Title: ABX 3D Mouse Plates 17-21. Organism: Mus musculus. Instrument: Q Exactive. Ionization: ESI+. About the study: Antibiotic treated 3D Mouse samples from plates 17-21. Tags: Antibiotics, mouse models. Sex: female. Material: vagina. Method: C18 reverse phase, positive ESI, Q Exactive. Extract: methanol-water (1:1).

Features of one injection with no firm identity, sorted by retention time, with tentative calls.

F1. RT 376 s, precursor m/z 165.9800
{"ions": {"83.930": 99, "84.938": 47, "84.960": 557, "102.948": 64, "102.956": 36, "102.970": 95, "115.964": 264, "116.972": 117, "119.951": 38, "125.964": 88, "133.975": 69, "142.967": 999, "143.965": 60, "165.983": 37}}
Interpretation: Reads as inorganic or metal-containing ion. Confidence 0.80.

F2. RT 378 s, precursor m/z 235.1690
{"ions": {"57.070": [214, "C4H9+ (piece *C(C)(C)C)"], "74.067": 8, "123.044": [12, "C7H7O2+"], "134.109": 11, "179.106": [265, "C11H15O2+ (piece *c1cc(C=O)cc(C(C)(C)C)c1O)"], "180.110": 12, "193.929": 15, "235.169": [999, "precursor"]}}
Interpretation: Likely 3,5-Ditert-butyl-4-hydroxybenzaldehyde, CC(C)(C)c1cc(C=O)cc(C(C)(C)C)c1O (C15H22O2, [M+H]+). Confidence 0.88.
Chance of each structure for C15H22O2 [M+H]+: 3,5-Ditert-butyl-4-hydroxybenzaldehyde, CC(C)(C)c1cc(C=O)cc(C(C)(C)C)c1O (88%); 3,5-Di-tert-butylsalicylaldehyde, CC(C)(C)c1cc(C=O)c(O)c(C(C)(C)C)c1 (6%); not listed (6%)

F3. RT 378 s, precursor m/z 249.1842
{"ions": {"57.070": [121, "C4H9+ (piece *C(C)(C)C)"], "79.055": [54, "C6H7+"], "97.045": 57, "137.059": [124, "C8H9O2+"], "193.122": [850, "C12H17O2+ (piece *c1cc(C(C)=O)cc(C(C)(C)C)c1O)"], "203.938": 270, "208.944": 323, "226.954": 464, "249.185": [999, "precursor"]}}
Interpretation: Likely 3',5'-Bis(tert-butyl)-4'-hydroxyacetophenone, CC(=O)c1cc(C(C)(C)C)c(O)c(C(C)(C)C)c1 (C16H24O2, [M+H]+). Confidence 0.72.
Chance of each structure for C16H24O2 [M+H]+: 3',5'-Bis(tert-butyl)-4'-hydroxyacetophenone, CC(=O)c1cc(C(C)(C)C)c(O)c(C(C)(C)C)c1 (72%); not listed (28%)

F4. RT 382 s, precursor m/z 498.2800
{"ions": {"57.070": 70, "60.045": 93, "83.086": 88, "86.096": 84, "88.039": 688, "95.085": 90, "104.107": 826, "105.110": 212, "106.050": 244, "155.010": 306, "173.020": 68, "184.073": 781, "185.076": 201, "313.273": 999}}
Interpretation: No confident match or formula.

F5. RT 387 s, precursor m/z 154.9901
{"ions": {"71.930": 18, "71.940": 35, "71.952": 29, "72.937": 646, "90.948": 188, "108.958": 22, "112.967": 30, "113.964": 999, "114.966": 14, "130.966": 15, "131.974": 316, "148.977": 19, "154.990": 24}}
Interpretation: Reads as inorganic or metal-containing ion. Confidence 0.80.

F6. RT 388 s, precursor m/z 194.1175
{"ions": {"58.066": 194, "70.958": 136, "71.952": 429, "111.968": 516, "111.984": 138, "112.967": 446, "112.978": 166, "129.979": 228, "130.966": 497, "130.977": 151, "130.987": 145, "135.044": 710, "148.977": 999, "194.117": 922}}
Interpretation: Ion formula C11H16NO2+; adduct and structure open. Some main peaks are unassigned, so the spectrum may be mixed.

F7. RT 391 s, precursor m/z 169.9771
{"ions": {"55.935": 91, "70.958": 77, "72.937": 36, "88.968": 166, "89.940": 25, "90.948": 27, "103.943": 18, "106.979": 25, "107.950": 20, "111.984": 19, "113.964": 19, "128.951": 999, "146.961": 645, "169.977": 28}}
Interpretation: Reads as inorganic or metal-containing ion. Confidence 0.80.

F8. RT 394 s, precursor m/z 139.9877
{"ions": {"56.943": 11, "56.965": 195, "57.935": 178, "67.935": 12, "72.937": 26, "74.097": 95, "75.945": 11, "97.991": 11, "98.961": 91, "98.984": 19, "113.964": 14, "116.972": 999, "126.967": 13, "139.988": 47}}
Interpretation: Reads as inorganic or metal-containing ion. Confidence 0.80.

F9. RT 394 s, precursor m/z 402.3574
{"ions": {"57.070": [70, "C4H9+"], "85.029": [380, "C4H5O2+"], "86.032": 55, "89.032": 42, "170.060": 48, "283.263": [999, "C18H35O2+"], "284.267": 79, "402.356": [210, "precursor"]}}
Interpretation: Tentative composition C23H48NO4+. Confidence 0.63.

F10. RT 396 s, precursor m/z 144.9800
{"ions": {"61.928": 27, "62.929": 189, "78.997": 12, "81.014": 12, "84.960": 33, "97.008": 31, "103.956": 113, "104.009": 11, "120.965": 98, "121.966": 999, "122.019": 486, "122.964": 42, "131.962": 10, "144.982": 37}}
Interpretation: Reads as inorganic or metal-containing ion. Confidence 0.80.

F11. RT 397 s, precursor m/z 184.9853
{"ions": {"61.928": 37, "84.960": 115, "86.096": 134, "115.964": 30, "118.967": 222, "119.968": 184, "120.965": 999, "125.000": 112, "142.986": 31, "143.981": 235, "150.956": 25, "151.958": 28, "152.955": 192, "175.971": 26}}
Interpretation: Reads as inorganic or metal-containing ion. Confidence 0.80.

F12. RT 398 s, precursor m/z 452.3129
{"ions": {"66.971": 56, "95.986": 59, "155.053": 64, "280.299": [999, "C19H38N+"], "298.308": 433, "411.201": 79, "434.305": 101}}
Interpretation: Tentatively the lipid LPE O-17:1 (C22H46NO6P, [M+H]+). A better scan would help confirm this. Confidence 0.55.

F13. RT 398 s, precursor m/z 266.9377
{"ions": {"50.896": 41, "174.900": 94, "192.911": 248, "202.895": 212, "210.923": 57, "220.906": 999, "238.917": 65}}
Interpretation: Reads as inorganic or metal-containing ion. Confidence 0.80.

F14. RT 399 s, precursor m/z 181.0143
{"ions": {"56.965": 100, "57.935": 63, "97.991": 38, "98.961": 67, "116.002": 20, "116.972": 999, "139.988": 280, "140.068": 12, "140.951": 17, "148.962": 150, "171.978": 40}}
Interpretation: Reads as inorganic or metal-containing ion. Confidence 0.80.

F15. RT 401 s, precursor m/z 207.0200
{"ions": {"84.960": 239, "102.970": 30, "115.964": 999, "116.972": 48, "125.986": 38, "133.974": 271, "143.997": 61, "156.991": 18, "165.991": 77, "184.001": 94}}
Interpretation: Reads as inorganic or metal-containing ion. Confidence 0.80.

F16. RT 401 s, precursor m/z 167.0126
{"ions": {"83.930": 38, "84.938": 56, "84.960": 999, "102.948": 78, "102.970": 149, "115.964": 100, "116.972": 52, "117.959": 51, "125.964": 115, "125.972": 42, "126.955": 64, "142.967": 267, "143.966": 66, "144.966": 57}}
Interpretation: Reads as inorganic or metal-containing ion. Confidence 0.80.

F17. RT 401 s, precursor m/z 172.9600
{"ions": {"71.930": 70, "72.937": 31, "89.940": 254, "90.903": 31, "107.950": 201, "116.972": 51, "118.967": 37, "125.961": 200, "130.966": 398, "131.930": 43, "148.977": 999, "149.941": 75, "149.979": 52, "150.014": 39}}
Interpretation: Reads as inorganic or metal-containing ion. Confidence 0.80.

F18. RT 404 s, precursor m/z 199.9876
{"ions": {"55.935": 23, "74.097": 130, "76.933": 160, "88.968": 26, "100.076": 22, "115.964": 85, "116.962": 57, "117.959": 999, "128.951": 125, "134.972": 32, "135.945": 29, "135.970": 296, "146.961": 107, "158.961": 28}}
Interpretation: Reads as inorganic or metal-containing ion. Confidence 0.80.

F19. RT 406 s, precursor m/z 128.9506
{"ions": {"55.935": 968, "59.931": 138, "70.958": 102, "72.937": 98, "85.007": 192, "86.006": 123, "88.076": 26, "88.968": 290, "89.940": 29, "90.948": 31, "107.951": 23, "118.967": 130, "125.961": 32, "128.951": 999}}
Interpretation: Reads as inorganic or metal-containing ion. Confidence 0.80.

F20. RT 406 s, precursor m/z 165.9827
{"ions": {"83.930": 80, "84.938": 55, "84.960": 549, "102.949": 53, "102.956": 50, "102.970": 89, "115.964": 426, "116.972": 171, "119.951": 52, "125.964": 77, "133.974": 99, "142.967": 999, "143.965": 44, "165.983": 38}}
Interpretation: Reads as inorganic or metal-containing ion. Confidence 0.80.

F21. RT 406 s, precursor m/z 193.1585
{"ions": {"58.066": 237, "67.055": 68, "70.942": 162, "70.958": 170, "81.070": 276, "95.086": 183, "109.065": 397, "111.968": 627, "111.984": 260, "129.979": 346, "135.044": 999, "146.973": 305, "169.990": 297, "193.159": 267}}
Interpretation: Tentative composition C13H21O+. A better scan would help confirm this. Some main peaks are unassigned, so the spectrum may be mixed.

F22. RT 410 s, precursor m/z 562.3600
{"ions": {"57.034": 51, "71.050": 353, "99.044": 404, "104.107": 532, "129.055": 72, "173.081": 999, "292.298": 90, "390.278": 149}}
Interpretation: Unknown.

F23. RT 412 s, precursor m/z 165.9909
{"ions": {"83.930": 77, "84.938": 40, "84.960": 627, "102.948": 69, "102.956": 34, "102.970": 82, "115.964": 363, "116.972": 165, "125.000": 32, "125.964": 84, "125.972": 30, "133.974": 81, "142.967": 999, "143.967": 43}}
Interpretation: Reads as inorganic or metal-containing ion. Confidence 0.80.

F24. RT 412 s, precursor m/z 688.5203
{"ions": {"53.065": 26, "58.059": 31, "72.991": 36, "84.026": 42, "87.044": [61, "C4H7O2+"], "89.060": [999, "C4H9O2+"], "123.087": 37, "133.086": [646, "C6H13O3+"], "177.112": [73, "C8H17O4+"], "184.073": [249, "C9H12O4+•"], "331.766": 40, "503.310": 46, "567.349": 45}}
Interpretation: [M+NH4]+ of C34H70O12; a weak lead is CCCCCCCCCCCCOCCOCCOCCOCCOCCOCCOCCOCCOCCOCCOCCO or something close to it. Confidence 0.59.
Chance of each structure for C34H70O12 [M+NH4]+: CCCCCCCCCCCCOCCOCCOCCOCCOCCOCCOCCOCCOCCOCCOCCO (59%); not listed (41%)

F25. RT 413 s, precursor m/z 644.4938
{"ions": {"87.044": [87, "C4H7O2+"], "89.060": [999, "C4H9O2+"], "128.106": 21, "133.086": [635, "C6H13O3+"], "134.089": 22, "175.135": 23, "177.112": [141, "C8H17O4+"], "184.073": 26, "267.928": 24, "459.277": 39, "461.327": 34, "479.841": 24, "523.249": 29, "636.141": 24}}
Interpretation: Likely formula C32H66O11 ([M+NH4]+, ion C32H70NO11+). Class: Organooxygen compounds. Confidence 0.88.
Chance of each structure for C32H66O11 [M+NH4]+: CCCCCCCCCCCCOCCOCCOCCOCCOCCOCCOCCOCCOCCOCCO (37%); CC(C)CC(C)CC(CC(C)C)OCCOCCOCCOCCOCCOCCOCCOCCOCCOCCO (6%); CCCCCCCCCCC(C)OCCOCCOCCOCCOCCOCCOCCOCCOCCOCCO (in silico) (4%); not listed (53%)

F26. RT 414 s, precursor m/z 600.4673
{"ions": {"87.044": [52, "C4H7O2+"], "89.060": [999, "C4H9O2+"], "103.972": 14, "133.086": [502, "C6H13O3+"], "177.112": [149, "C8H17O4+"], "184.074": 29, "215.081": 14, "299.093": 13, "323.049": 17, "415.254": [94, "C18H39O10+"], "449.659": 16}}
Interpretation: [M+NH4]+ of C30H62O10; probably Polidocanol, CCCCCCCCCCCCOCCOCCOCCOCCOCCOCCOCCOCCOCCO or a near isomer. Confidence 0.87.
Chance of each structure for C30H62O10 [M+NH4]+: Polidocanol, CCCCCCCCCCCCOCCOCCOCCOCCOCCOCCOCCOCCOCCO (87%); not listed (13%)

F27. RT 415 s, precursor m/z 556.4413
{"ions": {"87.044": 23, "89.060": [999, "C4H9O2+"], "133.086": [565, "C6H13O3+"], "146.141": 10, "177.112": [165, "C8H17O4+"], "345.680": 13, "371.228": [146, "C16H35O9+"]}}
Interpretation: [M+NH4]+ of C28H58O9; probably Octaethylene glycol monododecyl ether, CCCCCCCCCCCCOCCOCCOCCOCCOCCOCCOCCOCCO or a near isomer. Class: Organooxygen compounds. Confidence 0.75.
Chance of each structure for C28H58O9 [M+NH4]+: Octaethylene glycol monododecyl ether, CCCCCCCCCCCCOCCOCCOCCOCCOCCOCCOCCOCCO (75%); not listed (25%)

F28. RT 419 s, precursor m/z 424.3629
{"ions": {"89.060": 999, "90.063": 16, "133.086": 626, "133.884": 15, "151.097": 30, "177.112": 82, "195.123": 18, "230.745": 19, "239.149": [490, "C10H23O6+"], "239.171": 24, "240.153": 29}}
Interpretation: [M+NH4]+ of C22H46O6; probably Laureth-5, CCCCCCCCCCCCOCCOCCOCCOCCOCCO or a near isomer. Class: Organooxygen compounds. Confidence 0.78.
Chance of each structure for C22H46O6 [M+NH4]+: Laureth-5, CCCCCCCCCCCCOCCOCCOCCOCCOCCO (49%); CCCCCCCCCCC(C)OCCOCCOCCOCCOCCO (17%); CCCCCCCCCC(CC)OCCOCCOCCOCCOCCO (9%); CCCCCCCC(CCCC)OCCOCCOCCOCCOCCO (4%); not listed (21%)

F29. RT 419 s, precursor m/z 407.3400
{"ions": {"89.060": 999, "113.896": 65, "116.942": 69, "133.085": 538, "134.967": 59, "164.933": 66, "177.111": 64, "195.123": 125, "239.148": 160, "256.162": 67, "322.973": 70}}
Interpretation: Unknown.
